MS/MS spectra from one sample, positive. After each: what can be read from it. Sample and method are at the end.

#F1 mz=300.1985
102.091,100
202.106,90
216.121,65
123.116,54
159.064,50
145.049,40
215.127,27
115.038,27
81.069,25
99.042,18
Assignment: Likely magnesium adduct ion: MgC12H31NO4Na+. tR 211 s.

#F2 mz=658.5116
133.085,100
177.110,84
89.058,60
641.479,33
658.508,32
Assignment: Tentatively C13-Alcohol-10-ethoxylate, CCCCCCCCCCCCCOCCOCCOCCOCCOCCOCCOCCOCCOCCOCCO or a related isomer (C33H68O11, [M+NH4]+). tR 491 s.

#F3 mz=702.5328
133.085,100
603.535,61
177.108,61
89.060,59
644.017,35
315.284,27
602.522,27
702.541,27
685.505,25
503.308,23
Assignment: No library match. No formula scored well. Neutral losses: NH3 to 685.505. Low-mass fragments fit 89.060 C4H9O2+. Often a marker: 89.060 (polyethylene glycol unit); isomers are possible. tR 489 s.

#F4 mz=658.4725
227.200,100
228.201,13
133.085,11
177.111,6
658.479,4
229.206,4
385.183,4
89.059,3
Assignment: [M+NH4]+ of C32H64O12; probably CCCCCCCCCCCC(=O)OCCOCCOCCOCCOCCOCCOCCOCCOCCOCCO or a near isomer. Likely class: Fatty Acyls. tR 449 s.
Peaks:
  658.479: C32H68NO12+ precursor
  227.200: C14H27O2+
  177.111: C8H17O4+
  133.085: C6H13O3+
Candidates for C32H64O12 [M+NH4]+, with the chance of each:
  CCCCCCCCCCCC(=O)OCCOCCOCCOCCOCCOCCOCCOCCOCCOCCO 0.75
  not listed 0.25

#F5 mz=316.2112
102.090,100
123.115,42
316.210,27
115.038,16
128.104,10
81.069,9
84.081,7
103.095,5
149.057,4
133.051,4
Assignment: Tentative composition C16H30NO5+. This spectrum alone may not be enough to confirm it. tR 164 s.
Peaks:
  316.210: C16H30NO5+ precursor
  102.090: C5H12NO+
  84.081: C5H10N+
  81.069: C6H9+
Candidates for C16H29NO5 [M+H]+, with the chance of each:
  COC(=O)CCC(=O)OCCN1C(C)(C)CC(O)CC1(C)C 0.18
  C=C(CC(=O)OC)OOCCN1C(C)(C)CC(O)CC1(C)C 0.08
  COC(=O)CCC(=O)OCCN1C(C)(C)CCC(O)C1(C)C 0.03
  not listed 0.71

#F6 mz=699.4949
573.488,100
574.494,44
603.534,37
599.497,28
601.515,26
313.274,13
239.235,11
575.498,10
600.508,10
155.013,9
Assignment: Ion C39H72O8P+, likely [M+H]+ of C39H71O8P; structure open. Likely class: Glycerophospholipids. tR 588 s.
Peaks:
  603.534: C39H71O4+ loss of HO4P
  601.515: C39H69O4+ loss of H3PO4
  573.488: C37H65O4+ loss of C2H7O4P
  313.274: C19H37O3+
  239.235: C16H31O+
Candidates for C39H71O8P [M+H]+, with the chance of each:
  CCC=CCC=CCC=CCCCCCCCC(=O)OC(COC(=O)CCCCCCCCCCCCCCC)COP(=O)(O)OCC 0.30
  CCCCC=CCCCCCCCC(=O)OCC(COP(=O)(O)OCC)OC(=O)CCCCCCCCCC=CCC=CCCCCC 0.07
  CCC=CCC=CCC=CCCCCCCCC(=O)OCC(COP(=O)(O)OCC)OC(=O)CCCCCCCCCCCCCCC (in silico) 0.04
  not listed 0.59

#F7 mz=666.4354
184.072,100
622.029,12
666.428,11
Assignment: Tentatively the lipid PC 25:1;O2 (C33H64NO10P, [M+H]+). tR 459 s.
Peaks:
  666.428: C33H65NO10P+ precursor
  184.072: C5H15NO4P+

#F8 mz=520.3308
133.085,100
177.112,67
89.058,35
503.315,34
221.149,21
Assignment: [M+NH4]+ of C22H46O12, probably undecaethylene glycol, OCCOCCOCCOCCOCCOCCOCCOCCOCCOCCOCCO. Likely class: Organooxygen compounds. tR 224 s.
Peaks:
  177.112: C8H17O4+ (*CCOCCOCCOCCO)
  133.085: C6H13O3+ (*CCOCCOCCO)
Candidates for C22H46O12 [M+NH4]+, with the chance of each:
  undecaethylene glycol, OCCOCCOCCOCCOCCOCCOCCOCCOCCOCCOCCO 0.85
  not listed 0.15

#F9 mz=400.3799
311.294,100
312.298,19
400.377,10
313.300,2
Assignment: Tentatively 2-hydroxyethyl-dimethyl-(2-octadecanoyloxyethyl)azanium, CCCCCCCCCCCCCCCCCC(=O)OCC[N+](C)(C)CCO or a related isomer (C24H50NO3, [M]+). tR 492 s.
Peaks:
  400.377: C24H50NO3+ precursor
  311.294: C20H39O2+ loss of C4H11NO
Candidates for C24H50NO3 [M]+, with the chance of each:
  2-hydroxyethyl-dimethyl-(2-octadecanoyloxyethyl)azanium, CCCCCCCCCCCCCCCCCC(=O)OCC[N+](C)(C)CCO 0.59
  not listed 0.41

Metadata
MS platform: maXis
Sample metadata: run type: blank; method: C18 RP-UHPLC, positive mode, maXis Impact
Title: GFOP - Food - Plate23 candy complex
Repository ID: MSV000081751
